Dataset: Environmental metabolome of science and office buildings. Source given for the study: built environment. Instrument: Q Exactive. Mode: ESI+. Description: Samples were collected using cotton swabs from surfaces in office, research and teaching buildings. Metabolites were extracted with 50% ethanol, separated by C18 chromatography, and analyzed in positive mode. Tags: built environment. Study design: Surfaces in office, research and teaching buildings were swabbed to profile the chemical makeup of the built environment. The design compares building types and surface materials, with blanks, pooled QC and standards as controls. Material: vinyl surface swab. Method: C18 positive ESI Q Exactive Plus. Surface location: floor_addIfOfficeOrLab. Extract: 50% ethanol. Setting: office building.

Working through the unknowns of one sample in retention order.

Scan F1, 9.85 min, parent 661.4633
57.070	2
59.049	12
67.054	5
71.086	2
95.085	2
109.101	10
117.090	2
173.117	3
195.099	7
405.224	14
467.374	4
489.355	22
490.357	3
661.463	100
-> Ion formula probably C37H66NaO8+.
Fragment ions: 57.070 = C4H9+; 59.049 = C3H7O+; 67.054 = C5H7+; 71.086 = C5H11+; 95.085 = C7H11+; 109.101 = C8H13+; 117.090 = C6H13O2+; 173.117 = C9H17O3+; 195.099 = C9H16NaO3+; 405.224 = C21H34NaO6+; 467.374 = C28H51O5+; 489.355 = C28H50NaO5+; 661.463 = precursor

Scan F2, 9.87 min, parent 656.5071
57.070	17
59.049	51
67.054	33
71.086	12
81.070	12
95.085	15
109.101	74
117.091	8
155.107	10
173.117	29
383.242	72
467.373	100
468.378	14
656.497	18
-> C37H70NO8+; most likely C37H66O8 as [M+NH4]+. No structure assigned. Likely class: Glycerolipids. (p = 0.92).
Fragment ions: 57.070 = C4H9+; 59.049 = C3H7O+; 67.054 = C5H7+; 71.086 = C5H11+; 81.070 = C6H9+; 95.085 = C7H11+; 109.101 = C8H13+; 117.091 = C6H13O2+; 155.107 = C9H15O2+; 173.117 = C9H17O3+; 383.242 = C21H35O6+; 467.373 = C28H51O5+

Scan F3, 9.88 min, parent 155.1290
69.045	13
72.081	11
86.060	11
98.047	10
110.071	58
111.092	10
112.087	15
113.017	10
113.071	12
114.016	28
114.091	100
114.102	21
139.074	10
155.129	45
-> Ion formula C7H15N4+; adduct and structure open.

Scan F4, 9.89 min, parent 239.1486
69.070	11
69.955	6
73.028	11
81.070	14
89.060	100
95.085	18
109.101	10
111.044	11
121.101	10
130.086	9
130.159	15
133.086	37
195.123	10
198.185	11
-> Likely pentaethylene glycol, OCCOCCOCCOCCOCCO (C10H22O6, [M+H]+). (p = 0.76).
Possible structures for C10H22O6 [M+H]+ (probability): 76% pentaethylene glycol, OCCOCCOCCOCCOCCO; 24% something else
Fragment ions: 69.070 = C5H9+; 73.028 = C3H5O2+; 81.070 = C6H9+; 89.060 = C4H9O2+; 95.085 = C7H11+; 109.101 = C8H13+; 111.044 = C6H7O2+; 121.101 = C9H13+; 133.086 = C6H13O3+; 195.123 = C8H19O5+

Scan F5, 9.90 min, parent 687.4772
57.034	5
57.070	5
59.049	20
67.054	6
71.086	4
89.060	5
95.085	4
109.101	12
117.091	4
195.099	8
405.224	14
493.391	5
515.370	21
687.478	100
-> Ion formula probably C39H68NaO8+.
Fragment ions: 57.034 = C3H5O+; 57.070 = C4H9+; 59.049 = C3H7O+; 67.054 = C5H7+; 71.086 = C5H11+; 95.085 = C7H11+; 109.101 = C8H13+; 117.091 = C6H13O2+; 195.099 = C9H16NaO3+; 405.224 = C21H34NaO6+; 515.370 = C30H52NaO5+; 687.478 = precursor

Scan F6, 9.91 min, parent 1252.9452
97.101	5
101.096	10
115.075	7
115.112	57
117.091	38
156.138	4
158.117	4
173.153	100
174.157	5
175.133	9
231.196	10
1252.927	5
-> By mass alone: 173.153 C10H21O2+, 117.091 C6H13O2+, 115.112 C7H15O+, 115.075 C6H11O2+, 101.096 C6H13O+, 97.101 C7H13+.

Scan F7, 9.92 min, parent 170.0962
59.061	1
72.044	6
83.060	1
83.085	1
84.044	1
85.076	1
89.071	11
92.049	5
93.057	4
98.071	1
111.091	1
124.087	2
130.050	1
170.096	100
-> Ion formula C12H12N+; adduct and structure open. May be an in-source fragment.

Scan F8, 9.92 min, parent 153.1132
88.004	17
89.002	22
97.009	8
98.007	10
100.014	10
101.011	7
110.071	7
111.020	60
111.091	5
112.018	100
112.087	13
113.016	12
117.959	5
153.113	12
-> Ion formula C7H13N4+; adduct and structure open. A better scan would help confirm this. Some main peaks are unassigned, so the spectrum may be mixed.
